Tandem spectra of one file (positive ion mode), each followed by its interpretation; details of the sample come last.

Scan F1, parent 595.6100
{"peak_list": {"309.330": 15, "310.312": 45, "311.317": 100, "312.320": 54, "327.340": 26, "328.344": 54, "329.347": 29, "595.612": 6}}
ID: Ion formula probably C38H77N2O2+. What was isolated is the M+2 isotope of that ion. Estimated probability 0.67. Observed at 68.8 min.

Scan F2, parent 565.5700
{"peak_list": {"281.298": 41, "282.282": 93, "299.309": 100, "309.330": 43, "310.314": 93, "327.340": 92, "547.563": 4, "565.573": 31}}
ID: Likely N-[2-(hexadecanoylamino)ethyl]octadecanamide, CCCCCCCCCCCCCCCCCC(=O)NCCNC(=O)CCCCCCCCCCCCCCC or a close isomer (C36H72N2O2, [M+H]+). Likely class: Fatty Acyls. Estimated probability 0.73. Observed at 68.9 min.
Ranked candidates for C36H72N2O2 [M+H]+: N-[2-(hexadecanoylamino)ethyl]octadecanamide, CCCCCCCCCCCCCCCCCC(=O)NCCNC(=O)CCCCCCCCCCCCCCC: 73% | none of these: 27%
Annotated peaks: m/z 565.573 C36H73N2O2+ precursor | m/z 327.340 C20H43N2O+ | m/z 310.314 C20H40NO+ | m/z 309.330 C20H41N2+ | m/z 299.309 C18H39N2O+ | m/z 282.282 C18H36NO+ | m/z 281.298 C18H37N2+

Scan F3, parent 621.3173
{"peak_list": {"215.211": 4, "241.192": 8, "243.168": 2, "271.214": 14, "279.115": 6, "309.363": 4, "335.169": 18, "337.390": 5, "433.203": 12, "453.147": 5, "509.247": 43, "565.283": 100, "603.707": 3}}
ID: Composition C33H51O7P2+; not identified further. A better scan would help confirm this. Observed at 68.9 min.

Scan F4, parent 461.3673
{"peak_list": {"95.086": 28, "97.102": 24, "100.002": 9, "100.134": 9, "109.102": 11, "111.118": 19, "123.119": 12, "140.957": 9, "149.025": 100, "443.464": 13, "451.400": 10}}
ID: Likely formula C29H48O4 ([M+H]+, ion C29H49O4+). Likely class: Benzene and substituted derivatives. Estimated probability 0.86. Observed at 69.0 min.
Ranked candidates for C29H48O4 [M+H]+: 1-O-decyl 2-O-undecyl benzene-1,2-dicarboxylate, CCCCCCCCCCCOC(=O)c1ccccc1C(=O)OCCCCCCCCCC: 19% | 2-henicosoxycarbonylbenzoic acid, CCCCCCCCCCCCCCCCCCCCCOC(=O)c1ccccc1C(=O)O: 7% | 1-O-decyl 2-O-(9-methyldecyl) benzene-1,2-dicarboxylate, CCCCCCCCCCOC(=O)c1ccccc1C(=O)OCCCCCCCCC(C)C: 3% | none of these: 71%
Annotated peaks: m/z 149.025 C8H5O3+ | m/z 123.119 C9H15+ | m/z 111.118 C8H15+ | m/z 109.102 C8H13+ | m/z 97.102 C7H13+ | m/z 95.086 C7H11+

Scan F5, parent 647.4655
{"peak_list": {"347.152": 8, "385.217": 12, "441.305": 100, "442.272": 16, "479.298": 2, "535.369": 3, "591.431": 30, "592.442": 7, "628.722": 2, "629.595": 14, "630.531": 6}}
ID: Ion formula probably C42H64O3P+. A better scan would help confirm this. Observed at 69.0 min.

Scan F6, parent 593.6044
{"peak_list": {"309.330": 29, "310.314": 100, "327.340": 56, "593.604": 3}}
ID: Likely CCCCCCCCCCCCCCCCCC(=O)NCCNC(=O)CCCCCCCCCCCCCCCCC or a close isomer (C38H76N2O2, [M+H]+). Likely class: Fatty Acyls. Estimated probability 0.75. Observed at 69.1 min.
Ranked candidates for C38H76N2O2 [M+H]+: CCCCCCCCCCCCCCCCCC(=O)NCCNC(=O)CCCCCCCCCCCCCCCCC: 75% | none of these: 25%
Annotated peaks: m/z 593.604 C38H77N2O2+ precursor | m/z 327.340 C20H43N2O+ | m/z 310.314 C20H40NO+ | m/z 309.330 C20H41N2+

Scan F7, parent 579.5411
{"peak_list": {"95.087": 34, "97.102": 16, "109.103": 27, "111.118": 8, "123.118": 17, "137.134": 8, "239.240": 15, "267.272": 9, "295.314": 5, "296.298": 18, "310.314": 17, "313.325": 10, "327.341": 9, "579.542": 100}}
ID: Ion formula probably C37H71O4+. Observed at 69.1 min.
Annotated peaks: m/z 579.542 C37H71O4+ precursor | m/z 267.272 C18H35O+ | m/z 239.240 C16H31O+ | m/z 137.134 C10H17+ | m/z 123.118 C9H15+ | m/z 111.118 C8H15+ | m/z 109.103 C8H13+ | m/z 97.102 C7H13+ | m/z 95.087 C7H11+

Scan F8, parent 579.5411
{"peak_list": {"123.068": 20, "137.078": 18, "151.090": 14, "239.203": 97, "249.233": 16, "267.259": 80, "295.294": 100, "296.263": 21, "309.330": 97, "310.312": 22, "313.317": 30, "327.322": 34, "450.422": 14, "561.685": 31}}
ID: Composition C37H71O4+; not identified further. A better scan would help confirm this. Observed at 69.1 min.

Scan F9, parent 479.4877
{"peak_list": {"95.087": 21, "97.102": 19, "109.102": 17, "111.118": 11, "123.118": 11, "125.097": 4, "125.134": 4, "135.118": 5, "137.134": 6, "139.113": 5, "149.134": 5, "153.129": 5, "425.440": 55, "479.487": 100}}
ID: Ion formula probably C32H63O2+. Estimated probability 0.58. Observed at 69.1 min.
Annotated peaks: m/z 479.487 C32H63O2+ precursor | m/z 425.440 C28H57O2+ loss of C4H6 | m/z 153.129 C10H17O+ | m/z 149.134 C11H17+ | m/z 139.113 C9H15O+ | m/z 137.134 C10H17+ | m/z 135.118 C10H15+ | m/z 125.134 C9H17+ | m/z 125.097 C8H13O+ | m/z 123.118 C9H15+ | m/z 111.118 C8H15+ | m/z 109.102 C8H13+ | m/z 97.102 C7H13+ | m/z 95.087 C7H11+

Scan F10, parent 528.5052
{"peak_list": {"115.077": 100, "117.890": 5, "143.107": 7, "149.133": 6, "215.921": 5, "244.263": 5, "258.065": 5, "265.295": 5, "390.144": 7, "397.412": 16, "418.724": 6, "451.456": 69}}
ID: Ion formula probably C32H66NO4+. Estimated probability 0.77. Observed at 69.2 min.
Annotated peaks: m/z 451.456 C30H59O2+ loss of C2H7NO2 | m/z 397.412 C26H53O2+ | m/z 265.295 C19H37+ | m/z 149.133 C11H17+ | m/z 143.107 C8H15O2+ | m/z 115.077 C6H11O2+

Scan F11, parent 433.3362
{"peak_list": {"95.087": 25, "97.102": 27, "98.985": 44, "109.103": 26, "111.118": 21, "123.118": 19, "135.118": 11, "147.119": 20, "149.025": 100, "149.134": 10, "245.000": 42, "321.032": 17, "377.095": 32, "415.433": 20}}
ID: By mass alone: 111.118 C8H15+, 97.102 C7H13+. Observed at 69.3 min.

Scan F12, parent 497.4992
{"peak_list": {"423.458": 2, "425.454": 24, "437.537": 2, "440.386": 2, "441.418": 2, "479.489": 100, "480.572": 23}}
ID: Ion formula probably C32H65O3+. A better scan would help confirm this. Estimated probability 0.61. Observed at 69.4 min.
Annotated peaks: m/z 479.489 C32H63O2+ loss of H2O

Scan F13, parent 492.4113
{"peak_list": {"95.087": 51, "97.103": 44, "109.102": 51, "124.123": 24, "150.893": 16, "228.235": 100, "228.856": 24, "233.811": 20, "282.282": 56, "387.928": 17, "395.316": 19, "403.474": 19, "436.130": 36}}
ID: Ranked ion formulas (unconfirmed): C30H54NO4+ 0.19. By mass alone: 97.103 C7H13+. Observed at 69.4 min.

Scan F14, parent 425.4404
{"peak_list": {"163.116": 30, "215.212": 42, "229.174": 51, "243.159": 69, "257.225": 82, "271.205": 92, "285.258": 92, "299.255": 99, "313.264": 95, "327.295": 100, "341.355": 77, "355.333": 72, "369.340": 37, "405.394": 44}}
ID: Composition C28H57O2+; not identified further. A better scan would help confirm this. Much of the strong signal is not assigned to this ion. Observed at 69.4 min.

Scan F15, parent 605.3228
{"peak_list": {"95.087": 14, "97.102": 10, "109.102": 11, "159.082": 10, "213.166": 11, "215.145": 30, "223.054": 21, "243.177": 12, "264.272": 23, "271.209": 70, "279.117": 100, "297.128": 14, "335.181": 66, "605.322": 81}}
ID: [M+H]+ of C33H50O6P2; best candidate, uncertain: Bis (2,4-di-tert-butylphenyl) pentaerythritol diphosphite, CC(C)(C)c1ccc(OP2OCC3(CO2)COP(Oc2ccc(C(C)(C)C)cc2C(C)(C)C)OC3)c(C(C)(C)C)c1. Likely class: Benzene and substituted derivatives. A better scan would help confirm this. Estimated probability 0.65. Observed at 69.4 min.
Ranked candidates for C33H50O6P2 [M+H]+: Bis (2,4-di-tert-butylphenyl) pentaerythritol diphosphite, CC(C)(C)c1ccc(OP2OCC3(CO2)COP(Oc2ccc(C(C)(C)C)cc2C(C)(C)C)OC3)c(C(C)(C)C)c1: 65% | none of these: 35%
Annotated peaks: m/z 605.322 C33H51O6P2+ precursor | m/z 271.209 C19H27O+ | m/z 243.177 C17H23O+ | m/z 215.145 C15H19O+ | m/z 213.166 C16H21+ | m/z 159.082 C11H11O+ | m/z 109.102 C8H13+ | m/z 97.102 C7H13+ | m/z 95.087 C7H11+

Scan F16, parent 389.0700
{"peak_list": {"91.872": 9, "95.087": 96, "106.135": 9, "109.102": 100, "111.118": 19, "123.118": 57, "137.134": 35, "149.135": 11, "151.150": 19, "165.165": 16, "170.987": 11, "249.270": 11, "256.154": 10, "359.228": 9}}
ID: By mass alone: 149.135 C11H17+, 111.118 C8H15+. Observed at 69.5 min.

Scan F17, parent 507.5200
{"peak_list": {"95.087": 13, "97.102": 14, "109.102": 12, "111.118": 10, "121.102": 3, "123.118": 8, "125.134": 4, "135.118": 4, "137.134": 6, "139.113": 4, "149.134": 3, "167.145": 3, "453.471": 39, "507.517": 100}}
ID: Ion formula probably C34H67O2+. Estimated probability 0.52. Observed at 69.5 min.
Annotated peaks: m/z 507.517 C34H67O2+ precursor | m/z 453.471 C30H61O2+ loss of C4H6 | m/z 167.145 C11H19O+ | m/z 149.134 C11H17+ | m/z 139.113 C9H15O+ | m/z 137.134 C10H17+ | m/z 135.118 C10H15+ | m/z 125.134 C9H17+ | m/z 123.118 C9H15+ | m/z 121.102 C9H13+ | m/z 111.118 C8H15+ | m/z 109.102 C8H13+ | m/z 97.102 C7H13+ | m/z 95.087 C7H11+

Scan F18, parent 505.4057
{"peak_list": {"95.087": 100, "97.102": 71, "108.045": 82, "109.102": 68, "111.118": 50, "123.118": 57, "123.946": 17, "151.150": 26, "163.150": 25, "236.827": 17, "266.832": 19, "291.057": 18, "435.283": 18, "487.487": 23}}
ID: Ranked ion formulas (unconfirmed): C30H53N2O4+ 0.13. By mass alone: 111.118 C8H15+, 97.102 C7H13+. Observed at 69.6 min.

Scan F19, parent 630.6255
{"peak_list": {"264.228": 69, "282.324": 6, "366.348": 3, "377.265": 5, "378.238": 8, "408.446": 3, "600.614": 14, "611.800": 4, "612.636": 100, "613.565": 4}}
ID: Composition C42H80NO2+; not identified further. A better scan would help confirm this. Much of the strong signal is not assigned to this ion. Observed at 69.6 min.

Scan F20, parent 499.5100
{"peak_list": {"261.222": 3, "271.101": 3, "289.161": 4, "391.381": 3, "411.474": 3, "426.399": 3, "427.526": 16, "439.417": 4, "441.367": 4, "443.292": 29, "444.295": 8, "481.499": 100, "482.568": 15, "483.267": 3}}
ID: Ranked ion formulas (unconfirmed): C32H67O3+ 0.42. Neutral losses: H2O to 481.499. Observed at 69.7 min.

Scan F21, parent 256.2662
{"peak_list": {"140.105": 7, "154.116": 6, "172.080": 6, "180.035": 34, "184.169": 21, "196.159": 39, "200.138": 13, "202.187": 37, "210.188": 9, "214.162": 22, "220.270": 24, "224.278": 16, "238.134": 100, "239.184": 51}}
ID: Ion formula probably C16H34NO+. A better scan would help confirm this. Much of the strong signal is not assigned to this ion. Observed at 69.8 min.

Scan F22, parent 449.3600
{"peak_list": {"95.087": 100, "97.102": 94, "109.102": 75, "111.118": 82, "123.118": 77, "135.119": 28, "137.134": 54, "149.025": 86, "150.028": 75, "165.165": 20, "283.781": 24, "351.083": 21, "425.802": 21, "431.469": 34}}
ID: By mass alone: 135.119 C10H15+, 111.118 C8H15+, 97.102 C7H13+. Observed at 69.9 min.

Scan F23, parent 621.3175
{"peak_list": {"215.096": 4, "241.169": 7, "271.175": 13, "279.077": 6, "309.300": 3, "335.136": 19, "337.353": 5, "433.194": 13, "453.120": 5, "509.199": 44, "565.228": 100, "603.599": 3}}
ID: Composition C33H51O7P2+; not identified further. A better scan would help confirm this. Much of the strong signal is not assigned to this ion. Observed at 69.9 min.

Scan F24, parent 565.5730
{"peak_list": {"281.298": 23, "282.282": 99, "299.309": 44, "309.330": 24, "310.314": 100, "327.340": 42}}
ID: Likely N-[2-(hexadecanoylamino)ethyl]octadecanamide, CCCCCCCCCCCCCCCCCC(=O)NCCNC(=O)CCCCCCCCCCCCCCC or a close isomer (C36H72N2O2, [M+H]+). Estimated probability 0.73. Observed at 69.9 min.
Ranked candidates for C36H72N2O2 [M+H]+: N-[2-(hexadecanoylamino)ethyl]octadecanamide, CCCCCCCCCCCCCCCCCC(=O)NCCNC(=O)CCCCCCCCCCCCCCC: 73% | none of these: 27%
Annotated peaks: m/z 327.340 C20H43N2O+ | m/z 310.314 C20H40NO+ | m/z 309.330 C20H41N2+ | m/z 299.309 C18H39N2O+ | m/z 282.282 C18H36NO+ | m/z 281.298 C18H37N2+

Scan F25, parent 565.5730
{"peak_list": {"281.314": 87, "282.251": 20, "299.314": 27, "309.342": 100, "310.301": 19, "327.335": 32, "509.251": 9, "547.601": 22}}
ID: Composition C36H73N2O2+; not identified further. A better scan would help confirm this. Much of the strong signal is not assigned to this ion. Observed at 70.0 min.

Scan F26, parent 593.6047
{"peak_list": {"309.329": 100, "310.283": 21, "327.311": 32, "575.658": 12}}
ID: Ion formula probably C38H77N2O2+. Estimated probability 0.81. Observed at 70.1 min.
Annotated peaks: m/z 309.329 C20H41N2+

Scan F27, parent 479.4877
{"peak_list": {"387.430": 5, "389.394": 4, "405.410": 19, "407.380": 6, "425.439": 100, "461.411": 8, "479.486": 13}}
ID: Ranked ion formulas (unconfirmed): C32H63O2+ 0.57. Under C32H63O2+: main product ions: 425.439 C28H57O2+, 405.410 C28H53O+. Observed at 70.1 min.

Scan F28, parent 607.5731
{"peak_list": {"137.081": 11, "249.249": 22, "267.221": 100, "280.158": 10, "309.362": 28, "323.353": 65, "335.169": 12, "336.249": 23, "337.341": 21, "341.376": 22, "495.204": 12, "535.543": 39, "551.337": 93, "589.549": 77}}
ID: Composition C39H75O4+; not identified further. A better scan would help confirm this. Observed at 70.2 min.

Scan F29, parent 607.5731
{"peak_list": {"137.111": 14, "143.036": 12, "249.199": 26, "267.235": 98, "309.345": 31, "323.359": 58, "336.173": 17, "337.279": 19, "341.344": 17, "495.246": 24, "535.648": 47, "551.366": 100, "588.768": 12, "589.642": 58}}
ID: Composition C39H75O4+; not identified further. A better scan would help confirm this. Observed at 70.2 min.

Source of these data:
Sample origin: Mus musculus
MS platform: LTQ Orbitrap Velos
Preparation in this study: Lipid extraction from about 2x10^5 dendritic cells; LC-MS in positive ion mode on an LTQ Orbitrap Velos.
Run details: method: lipidomics, positive mode, LTQ Orbitrap Velos; treatment: West Nile virus wild type (WNV-NY); time: 4 h; material: dendritic cells
Title: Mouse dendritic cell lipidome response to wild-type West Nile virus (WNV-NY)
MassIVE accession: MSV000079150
